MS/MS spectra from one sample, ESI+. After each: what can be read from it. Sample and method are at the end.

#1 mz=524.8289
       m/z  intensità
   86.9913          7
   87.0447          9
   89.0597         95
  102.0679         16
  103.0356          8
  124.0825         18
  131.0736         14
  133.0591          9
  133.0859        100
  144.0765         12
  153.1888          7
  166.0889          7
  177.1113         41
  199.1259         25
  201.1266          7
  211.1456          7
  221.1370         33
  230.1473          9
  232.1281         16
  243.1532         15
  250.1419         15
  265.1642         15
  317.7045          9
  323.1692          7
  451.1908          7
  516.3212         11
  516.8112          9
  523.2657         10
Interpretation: Small ions: 133.0859 C6H13O3+, 89.0597 C4H9O2+, 87.0447 C4H7O2+. Retention time: 3.5 min.

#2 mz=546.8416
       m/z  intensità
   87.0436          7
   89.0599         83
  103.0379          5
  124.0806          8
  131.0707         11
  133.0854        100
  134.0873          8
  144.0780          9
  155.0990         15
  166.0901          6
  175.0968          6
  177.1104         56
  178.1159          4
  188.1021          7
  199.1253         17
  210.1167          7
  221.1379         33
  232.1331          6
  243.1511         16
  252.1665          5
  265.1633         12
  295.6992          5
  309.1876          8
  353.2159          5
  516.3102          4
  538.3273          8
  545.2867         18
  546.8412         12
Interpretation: Small ions: 131.0707 C6H11O3+, 89.0599 C4H9O2+, 87.0436 C4H7O2+. Retention time: 3.5 min.

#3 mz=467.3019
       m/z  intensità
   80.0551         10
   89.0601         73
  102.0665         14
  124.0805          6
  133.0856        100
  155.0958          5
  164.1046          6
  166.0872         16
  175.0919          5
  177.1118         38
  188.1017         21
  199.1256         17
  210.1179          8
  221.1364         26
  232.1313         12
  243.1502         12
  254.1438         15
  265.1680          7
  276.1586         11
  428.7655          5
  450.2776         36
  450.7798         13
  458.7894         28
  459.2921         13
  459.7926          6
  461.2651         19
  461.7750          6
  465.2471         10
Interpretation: Best ion formula, uncertain: C26H43O7+. This scan alone may not settle the call. Estimated probability 0.67. Retention time: 3.3 min.

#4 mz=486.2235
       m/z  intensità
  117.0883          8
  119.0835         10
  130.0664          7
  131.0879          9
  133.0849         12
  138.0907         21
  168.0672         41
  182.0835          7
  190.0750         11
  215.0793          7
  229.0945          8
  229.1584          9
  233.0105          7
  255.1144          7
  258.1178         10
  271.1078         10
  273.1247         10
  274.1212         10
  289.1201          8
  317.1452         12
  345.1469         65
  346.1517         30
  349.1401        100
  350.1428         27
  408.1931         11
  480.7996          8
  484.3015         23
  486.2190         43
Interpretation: Best ion formula, uncertain: C25H32N3O7+. This scan alone may not settle the call. Estimated probability 0.64. Retention time: 3.4 min.
Fragment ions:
- 486.2190 C25H32N3O7+ precursor
- 349.1401 C17H21N2O6+
- 345.1469 C23H21O3+
- 317.1452 C14H23NO7+•
- 274.1212 C19H16NO+
- 271.1078 C15H15N2O3+
- 229.1584 C16H21O+
- 168.0672 C11H8N2+•
- 138.0907 C8H12NO+

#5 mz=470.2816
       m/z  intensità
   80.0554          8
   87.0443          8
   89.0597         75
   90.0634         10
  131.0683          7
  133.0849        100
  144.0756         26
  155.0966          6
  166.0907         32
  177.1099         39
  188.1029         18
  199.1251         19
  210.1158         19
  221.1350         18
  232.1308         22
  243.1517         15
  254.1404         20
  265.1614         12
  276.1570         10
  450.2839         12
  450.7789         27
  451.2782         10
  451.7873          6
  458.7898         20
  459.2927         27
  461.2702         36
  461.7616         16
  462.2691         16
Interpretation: Small ions: 144.0756 C5H10N3O2+, 89.0597 C4H9O2+, 87.0443 C4H7O2+. Retention time: 3.3 min.

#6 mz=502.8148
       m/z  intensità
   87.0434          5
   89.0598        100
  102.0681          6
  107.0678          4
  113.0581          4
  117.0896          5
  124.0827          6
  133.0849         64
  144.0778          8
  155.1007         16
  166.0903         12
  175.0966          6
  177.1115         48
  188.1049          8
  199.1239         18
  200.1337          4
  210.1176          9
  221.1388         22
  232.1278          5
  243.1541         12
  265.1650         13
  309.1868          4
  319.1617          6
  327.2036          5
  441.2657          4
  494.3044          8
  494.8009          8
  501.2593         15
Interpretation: Small ions: 89.0598 C4H9O2+, 87.0434 C4H7O2+. Retention time: 3.4 min.

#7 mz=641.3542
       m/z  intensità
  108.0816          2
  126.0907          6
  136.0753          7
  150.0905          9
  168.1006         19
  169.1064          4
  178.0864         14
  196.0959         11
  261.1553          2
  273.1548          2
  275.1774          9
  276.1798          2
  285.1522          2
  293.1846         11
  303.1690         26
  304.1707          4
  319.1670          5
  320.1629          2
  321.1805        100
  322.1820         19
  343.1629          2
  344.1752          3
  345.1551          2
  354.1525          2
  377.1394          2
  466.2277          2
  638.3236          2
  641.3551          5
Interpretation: Best ion formula, uncertain: C34H49N4O8+. Another ion of the same compound would help confirm this. Estimated probability 0.72. Retention time: 3.4 min.
Fragment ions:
- 641.3551 C34H49N4O8+ precursor
- 321.1805 C17H25N2O4+
- 303.1690 C17H23N2O3+
- 293.1846 C16H25N2O3+
- 275.1774 C21H23+
- 196.0959 C10H14NO3+
- 178.0864 C10H12NO2+
- 168.1006 C9H14NO2+
- 150.0905 C9H12NO+
- 136.0753 C8H10NO+
- 126.0907 C7H12NO+

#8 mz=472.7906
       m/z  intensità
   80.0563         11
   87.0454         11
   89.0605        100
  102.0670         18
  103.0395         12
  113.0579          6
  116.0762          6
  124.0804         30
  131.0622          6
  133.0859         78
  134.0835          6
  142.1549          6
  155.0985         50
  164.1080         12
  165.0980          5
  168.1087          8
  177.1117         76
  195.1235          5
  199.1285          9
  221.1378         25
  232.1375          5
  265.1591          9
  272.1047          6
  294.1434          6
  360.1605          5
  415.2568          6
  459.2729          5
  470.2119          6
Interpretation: Small ions: 133.0859 C6H13O3+, 103.0395 C4H7O3+, 89.0605 C4H9O2+. Retention time: 3.4 min.

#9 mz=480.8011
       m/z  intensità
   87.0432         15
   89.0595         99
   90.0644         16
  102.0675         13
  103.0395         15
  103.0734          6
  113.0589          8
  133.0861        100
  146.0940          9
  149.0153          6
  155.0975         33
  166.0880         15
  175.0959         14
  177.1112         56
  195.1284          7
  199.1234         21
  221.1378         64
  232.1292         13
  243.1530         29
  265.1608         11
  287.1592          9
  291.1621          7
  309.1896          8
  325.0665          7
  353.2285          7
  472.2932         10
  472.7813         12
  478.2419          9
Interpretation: Small ions: 133.0861 C6H13O3+, 103.0395 C4H7O3+, 89.0595 C4H9O2+, 87.0432 C4H7O2+. Retention time: 3.4 min.

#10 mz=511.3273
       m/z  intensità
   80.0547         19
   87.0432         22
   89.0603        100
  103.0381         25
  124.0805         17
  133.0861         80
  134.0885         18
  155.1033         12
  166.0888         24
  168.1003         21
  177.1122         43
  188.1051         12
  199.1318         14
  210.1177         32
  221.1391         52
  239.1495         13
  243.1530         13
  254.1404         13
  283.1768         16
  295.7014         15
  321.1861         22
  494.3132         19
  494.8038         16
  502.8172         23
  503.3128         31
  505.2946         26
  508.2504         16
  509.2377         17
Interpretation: Best ion formula, uncertain: C28H47O8+. This scan alone may not settle the call. Some main peaks are unassigned, so the spectrum may be mixed. Retention time: 3.4 min.

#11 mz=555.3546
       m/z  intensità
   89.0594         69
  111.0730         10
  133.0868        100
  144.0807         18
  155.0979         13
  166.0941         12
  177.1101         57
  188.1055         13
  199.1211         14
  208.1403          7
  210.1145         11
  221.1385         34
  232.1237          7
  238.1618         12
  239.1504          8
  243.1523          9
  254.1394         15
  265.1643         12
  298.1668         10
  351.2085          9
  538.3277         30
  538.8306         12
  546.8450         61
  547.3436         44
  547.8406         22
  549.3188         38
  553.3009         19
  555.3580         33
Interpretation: Best ion formula, uncertain: C30H51O9+. This scan alone may not settle the call. Some main peaks are unassigned, so the spectrum may be mixed. Retention time: 3.5 min.

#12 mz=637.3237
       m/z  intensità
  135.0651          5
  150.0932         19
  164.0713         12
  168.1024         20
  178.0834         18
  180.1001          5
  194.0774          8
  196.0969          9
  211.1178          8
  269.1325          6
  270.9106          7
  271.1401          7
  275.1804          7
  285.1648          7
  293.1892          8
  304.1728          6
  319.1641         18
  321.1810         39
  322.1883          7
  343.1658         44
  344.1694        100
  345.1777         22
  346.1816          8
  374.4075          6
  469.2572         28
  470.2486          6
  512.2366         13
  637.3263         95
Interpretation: Ion C34H45N4O8+, likely [2M+H]+ of C17H22N2O4; structure open. Another ion of the same compound would help confirm this. Estimated probability 0.71. Retention time: 3.4 min.
Fragment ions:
- 637.3263 C34H45N4O8+ precursor
- 512.2366 C27H34N3O7+
- 470.2486 C22H36N3O8+
- 344.1694 C16H26NO7+
- 343.1658 C19H23N2O4+
- 321.1810 C17H25N2O4+
- 319.1641 C17H23N2O4+
- 293.1892 C21H25O+
- 275.1804 C21H23+
- 271.1401 C11H19N4O4+
- 196.0969 C10H14NO3+
- 194.0774 C5H12N3O5+
- 168.1024 C9H14NO2+
- 164.0713 C9H10NO2+
- 135.0651 C5H11O4+

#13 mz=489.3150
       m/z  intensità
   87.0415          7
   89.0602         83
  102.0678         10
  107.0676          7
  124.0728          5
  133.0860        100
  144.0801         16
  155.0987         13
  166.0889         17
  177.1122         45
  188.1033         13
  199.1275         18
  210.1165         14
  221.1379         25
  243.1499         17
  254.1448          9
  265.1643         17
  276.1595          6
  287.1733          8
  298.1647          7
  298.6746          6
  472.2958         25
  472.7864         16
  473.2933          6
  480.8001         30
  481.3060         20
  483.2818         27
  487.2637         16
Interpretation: Small ions: 144.0801 C10H10N+, 133.0860 C6H13O3+, 89.0602 C4H9O2+. Retention time: 3.4 min.

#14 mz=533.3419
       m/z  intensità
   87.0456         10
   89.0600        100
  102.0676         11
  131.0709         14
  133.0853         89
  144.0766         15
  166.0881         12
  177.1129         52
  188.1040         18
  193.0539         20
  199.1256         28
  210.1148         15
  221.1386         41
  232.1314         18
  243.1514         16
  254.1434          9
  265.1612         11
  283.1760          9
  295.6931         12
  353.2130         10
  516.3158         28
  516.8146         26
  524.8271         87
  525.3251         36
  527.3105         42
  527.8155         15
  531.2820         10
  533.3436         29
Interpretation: Neutral losses: NH3 to 516.3158. Small ions: 131.0709 C6H11O3+, 89.0600 C4H9O2+. Retention time: 3.4 min.

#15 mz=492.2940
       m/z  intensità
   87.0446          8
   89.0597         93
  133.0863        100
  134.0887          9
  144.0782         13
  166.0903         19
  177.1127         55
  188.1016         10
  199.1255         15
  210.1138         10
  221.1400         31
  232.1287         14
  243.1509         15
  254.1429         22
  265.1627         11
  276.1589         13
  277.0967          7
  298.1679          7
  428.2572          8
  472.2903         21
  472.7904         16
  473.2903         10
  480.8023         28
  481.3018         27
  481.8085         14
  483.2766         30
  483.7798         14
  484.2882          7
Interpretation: Small ions: 133.0863 C6H13O3+, 89.0597 C4H9O2+, 87.0446 C4H7O2+. Retention time: 3.4 min.

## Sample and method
Organism or sample type: Homo sapiens
Mass spectrometer: maXis
Study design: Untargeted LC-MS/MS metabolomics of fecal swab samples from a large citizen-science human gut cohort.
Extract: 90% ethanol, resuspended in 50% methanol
Material: feces
Clinical group: unhealthy (not otherwise specified)
Dataset: AmericanGut3K dataset
